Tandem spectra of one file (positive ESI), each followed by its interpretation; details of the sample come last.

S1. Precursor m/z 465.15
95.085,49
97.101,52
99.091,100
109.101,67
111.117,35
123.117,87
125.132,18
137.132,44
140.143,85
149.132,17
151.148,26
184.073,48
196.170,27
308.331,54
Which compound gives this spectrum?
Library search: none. Formula: undetermined. By mass alone: 151.148 C11H19+, 149.132 C11H17+, 140.143 C9H18N+, 137.132 C10H17+, 125.132 C9H17+, 123.117 C9H15+, 111.117 C8H15+, 109.101 C8H13+, 99.091 C5H11N2+, 97.101 C7H13+, 95.085 C7H11+. tR 3061 s.

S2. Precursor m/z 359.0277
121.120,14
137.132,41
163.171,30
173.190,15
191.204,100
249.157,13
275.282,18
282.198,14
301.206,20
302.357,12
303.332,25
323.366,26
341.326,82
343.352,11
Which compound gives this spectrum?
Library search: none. Formula: undetermined. By mass alone: 137.132 C10H17+. tR 3078 s.

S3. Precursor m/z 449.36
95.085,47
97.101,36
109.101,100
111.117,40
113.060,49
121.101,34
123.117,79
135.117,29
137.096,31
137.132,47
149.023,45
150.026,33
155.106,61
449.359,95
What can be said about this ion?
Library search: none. Formula: undetermined. By mass alone: 155.106 C9H15O2+, 137.132 C10H17+, 137.096 C9H13O+, 135.117 C10H15+, 123.117 C9H15+, 121.101 C9H13+, 111.117 C8H15+, 109.101 C8H13+, 97.101 C7H13+, 95.085 C7H11+. tR 3103 s.

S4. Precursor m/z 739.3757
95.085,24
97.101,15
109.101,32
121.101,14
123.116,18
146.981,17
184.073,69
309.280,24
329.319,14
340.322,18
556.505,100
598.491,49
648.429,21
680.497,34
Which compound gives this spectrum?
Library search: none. Formula: undetermined. By mass alone: 123.116 C9H15+, 121.101 C9H13+, 109.101 C8H13+, 97.101 C7H13+, 95.085 C7H11+. tR 3157 s.

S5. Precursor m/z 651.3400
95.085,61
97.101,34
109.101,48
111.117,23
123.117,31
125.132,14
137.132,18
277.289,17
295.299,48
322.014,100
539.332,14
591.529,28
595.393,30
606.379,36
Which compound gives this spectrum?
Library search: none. Formula: undetermined. By mass alone: 137.132 C10H17+, 125.132 C9H17+, 123.117 C9H15+, 111.117 C8H15+, 109.101 C8H13+, 97.101 C7H13+, 95.085 C7H11+. tR 3193 s.

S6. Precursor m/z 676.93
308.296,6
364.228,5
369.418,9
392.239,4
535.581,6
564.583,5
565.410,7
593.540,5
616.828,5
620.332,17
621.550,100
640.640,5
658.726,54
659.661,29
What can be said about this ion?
Likely inorganic or metal-containing ion. tR 3416 s.

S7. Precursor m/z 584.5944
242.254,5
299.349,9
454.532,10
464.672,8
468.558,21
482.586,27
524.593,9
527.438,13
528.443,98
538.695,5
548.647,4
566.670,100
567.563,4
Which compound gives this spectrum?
Likely inorganic or metal-containing ion. tR 3460 s.

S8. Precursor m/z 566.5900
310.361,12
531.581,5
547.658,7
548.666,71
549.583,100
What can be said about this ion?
Likely inorganic or metal-containing ion. tR 3483 s.

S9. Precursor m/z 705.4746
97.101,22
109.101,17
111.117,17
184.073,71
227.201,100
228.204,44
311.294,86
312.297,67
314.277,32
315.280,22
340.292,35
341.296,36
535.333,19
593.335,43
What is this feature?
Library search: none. Formula: undetermined. By mass alone: 111.117 C8H15+, 109.101 C8H13+, 97.101 C7H13+. tR 3493 s.

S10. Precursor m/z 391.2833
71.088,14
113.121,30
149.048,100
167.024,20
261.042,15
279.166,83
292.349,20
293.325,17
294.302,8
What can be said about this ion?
Likely siloxane background ion. tR 3498 s.

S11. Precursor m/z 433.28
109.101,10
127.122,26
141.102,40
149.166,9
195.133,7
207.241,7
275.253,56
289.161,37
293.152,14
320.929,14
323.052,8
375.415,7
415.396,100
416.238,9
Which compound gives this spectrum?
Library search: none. Formula: undetermined. By mass alone: 141.102 C7H13N2O+, 109.101 C8H13+. tR 3576 s.

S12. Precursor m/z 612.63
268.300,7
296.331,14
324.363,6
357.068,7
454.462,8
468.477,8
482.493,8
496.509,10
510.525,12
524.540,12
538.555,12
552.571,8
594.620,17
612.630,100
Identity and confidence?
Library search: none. Formula: undetermined. tR 3652 s.

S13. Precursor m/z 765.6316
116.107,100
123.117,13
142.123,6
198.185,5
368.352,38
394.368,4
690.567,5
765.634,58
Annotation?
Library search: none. Formula: undetermined. By mass alone: 142.123 C8H16NO+, 123.117 C9H15+, 116.107 C6H14NO+. tR 3688 s.

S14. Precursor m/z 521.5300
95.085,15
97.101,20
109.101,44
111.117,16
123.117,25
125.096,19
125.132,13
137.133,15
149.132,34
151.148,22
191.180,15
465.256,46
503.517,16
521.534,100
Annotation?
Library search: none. Formula: undetermined. By mass alone: 151.148 C11H19+, 149.132 C11H17+, 137.133 C10H17+, 125.132 C9H17+, 125.096 C8H13O+, 123.117 C9H15+, 111.117 C8H15+, 109.101 C8H13+, 97.101 C7H13+, 95.085 C7H11+. tR 3701 s.

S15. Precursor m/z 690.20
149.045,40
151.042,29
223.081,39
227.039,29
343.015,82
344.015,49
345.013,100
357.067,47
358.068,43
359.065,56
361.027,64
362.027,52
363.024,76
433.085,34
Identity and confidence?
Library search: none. Formula: undetermined. tR 3714 s.

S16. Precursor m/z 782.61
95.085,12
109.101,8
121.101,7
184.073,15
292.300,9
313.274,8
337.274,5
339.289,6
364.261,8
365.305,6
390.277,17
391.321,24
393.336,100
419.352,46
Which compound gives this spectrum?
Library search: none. Formula: undetermined. By mass alone: 121.101 C9H13+, 109.101 C8H13+, 95.085 C7H11+. tR 3720 s.

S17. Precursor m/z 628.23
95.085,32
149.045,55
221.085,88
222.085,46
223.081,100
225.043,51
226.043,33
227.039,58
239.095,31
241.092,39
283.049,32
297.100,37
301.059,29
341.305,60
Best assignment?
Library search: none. Formula: undetermined. By mass alone: 95.085 C7H11+. tR 3750 s.

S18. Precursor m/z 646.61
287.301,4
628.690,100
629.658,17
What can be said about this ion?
Likely inorganic or metal-containing ion. tR 3773 s.

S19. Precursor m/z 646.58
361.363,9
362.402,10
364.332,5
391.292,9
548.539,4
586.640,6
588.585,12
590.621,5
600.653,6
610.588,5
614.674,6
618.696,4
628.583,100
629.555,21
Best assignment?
Likely inorganic or metal-containing ion. tR 3868 s.

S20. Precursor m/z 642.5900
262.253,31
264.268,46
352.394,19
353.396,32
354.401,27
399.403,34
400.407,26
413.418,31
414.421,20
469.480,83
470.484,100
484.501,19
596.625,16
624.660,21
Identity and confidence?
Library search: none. Formula: undetermined. tR 3873 s.

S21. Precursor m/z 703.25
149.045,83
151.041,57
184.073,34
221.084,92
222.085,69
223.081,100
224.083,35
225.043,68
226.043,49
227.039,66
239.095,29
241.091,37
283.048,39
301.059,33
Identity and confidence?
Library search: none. Formula: undetermined. tR 3883 s.

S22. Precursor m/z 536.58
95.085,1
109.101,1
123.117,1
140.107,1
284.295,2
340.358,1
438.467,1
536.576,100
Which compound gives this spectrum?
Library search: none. Formula: undetermined. By mass alone: 140.107 C8H14NO+, 123.117 C9H15+, 109.101 C8H13+, 95.085 C7H11+. tR 3938 s.

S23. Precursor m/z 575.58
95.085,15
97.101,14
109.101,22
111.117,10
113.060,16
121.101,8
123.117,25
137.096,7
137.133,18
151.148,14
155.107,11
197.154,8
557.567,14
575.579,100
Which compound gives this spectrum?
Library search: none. Formula: undetermined. By mass alone: 155.107 C9H15O2+, 151.148 C11H19+, 137.133 C10H17+, 137.096 C9H13O+, 123.117 C9H15+, 121.101 C9H13+, 113.060 C6H9O2+, 111.117 C8H15+, 109.101 C8H13+, 97.101 C7H13+, 95.085 C7H11+. tR 3943 s.

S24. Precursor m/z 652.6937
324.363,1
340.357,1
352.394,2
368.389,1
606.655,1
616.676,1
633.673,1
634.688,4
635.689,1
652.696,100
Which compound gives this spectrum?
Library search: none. Formula: undetermined. tR 3964 s.

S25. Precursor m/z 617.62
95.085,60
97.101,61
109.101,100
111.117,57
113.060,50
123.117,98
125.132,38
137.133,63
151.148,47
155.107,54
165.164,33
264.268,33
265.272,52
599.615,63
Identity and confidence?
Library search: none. Formula: undetermined. By mass alone: 165.164 C12H21+, 155.107 C9H15O2+, 151.148 C11H19+, 137.133 C10H17+, 125.132 C9H17+, 123.117 C9H15+, 111.117 C8H15+, 109.101 C8H13+, 97.101 C7H13+, 95.085 C7H11+. tR 3999 s.

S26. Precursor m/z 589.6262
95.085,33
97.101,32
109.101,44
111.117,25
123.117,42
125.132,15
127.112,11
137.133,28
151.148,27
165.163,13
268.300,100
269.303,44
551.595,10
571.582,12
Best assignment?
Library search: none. Formula: undetermined. By mass alone: 165.163 C12H21+, 151.148 C11H19+, 137.133 C10H17+, 127.112 C8H15O+, 125.132 C9H17+, 123.117 C9H15+, 111.117 C8H15+, 109.101 C8H13+, 97.101 C7H13+, 95.085 C7H11+. tR 4021 s.

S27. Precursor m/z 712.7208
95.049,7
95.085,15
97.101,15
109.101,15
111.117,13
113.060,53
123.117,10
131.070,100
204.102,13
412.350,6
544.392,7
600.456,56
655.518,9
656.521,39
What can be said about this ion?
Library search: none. Formula: undetermined. By mass alone: 131.070 C6H11O3+, 123.117 C9H15+, 113.060 C6H9O2+, 111.117 C8H15+, 109.101 C8H13+, 97.101 C7H13+, 95.085 C7H11+. tR 4028 s.

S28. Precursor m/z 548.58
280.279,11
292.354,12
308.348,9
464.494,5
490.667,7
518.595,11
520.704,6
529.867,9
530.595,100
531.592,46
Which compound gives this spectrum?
Likely inorganic or metal-containing ion. tR 4033 s.

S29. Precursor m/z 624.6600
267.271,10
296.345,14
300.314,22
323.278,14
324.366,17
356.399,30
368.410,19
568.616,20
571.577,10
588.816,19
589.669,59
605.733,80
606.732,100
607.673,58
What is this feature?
Likely inorganic or metal-containing ion. This scan alone may not settle the call. tR 4061 s.

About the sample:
Sample origin: Homo sapiens
Acquired on: LTQ Orbitrap Velos
Study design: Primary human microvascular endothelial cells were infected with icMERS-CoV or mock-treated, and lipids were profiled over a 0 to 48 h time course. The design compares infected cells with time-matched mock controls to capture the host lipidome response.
Time: 48 h
Method: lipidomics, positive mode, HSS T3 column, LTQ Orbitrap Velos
Extract: MPLEx chloroform phase (lipids)
Material: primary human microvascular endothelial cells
Treatment: icMERS-CoV infection
Data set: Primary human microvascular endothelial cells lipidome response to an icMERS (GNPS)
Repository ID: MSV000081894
